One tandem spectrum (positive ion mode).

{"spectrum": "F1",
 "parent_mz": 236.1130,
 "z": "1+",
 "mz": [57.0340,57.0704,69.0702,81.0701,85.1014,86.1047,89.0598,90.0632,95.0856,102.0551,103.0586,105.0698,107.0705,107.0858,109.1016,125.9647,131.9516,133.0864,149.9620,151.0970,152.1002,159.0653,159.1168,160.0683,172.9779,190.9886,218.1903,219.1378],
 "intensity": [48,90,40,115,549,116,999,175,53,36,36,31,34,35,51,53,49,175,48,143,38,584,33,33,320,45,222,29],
 "ion": ["C3H5O+","C4H9+","C5H9+","C6H9+","C6H13+","","C4H9O2+","","C7H11+","","","","","","C8H13+","","","C6H13O3+","","C6H15O4+ (C3H3NO2 lost)","","C7H11O4+ (C2H7NO2 lost)","","","","","",""]}
Result: [M+NH4]+ of C9H14O6; best candidate, uncertain: triacetin, CC(=O)OCC(COC(C)=O)OC(C)=O. It comes off at 3.7 min.
Ranked candidates for C9H14O6 [M+NH4]+: triacetin, CC(=O)OCC(COC(C)=O)OC(C)=O 0.51 | 1,1-diacetyloxypropan-2-yl acetate, CC(=O)OC(C)C(OC(C)=O)OC(C)=O 0.05 | [1-acetyloxy-3-(2-oxoethoxy)propyl] acetate, CC(=O)OC(CCOCC=O)OC(C)=O 0.04 | none of these 0.40

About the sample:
Species: Mus musculus
MS platform: Q Exactive
Time: 10 weeks
Material: blood plasma
Study: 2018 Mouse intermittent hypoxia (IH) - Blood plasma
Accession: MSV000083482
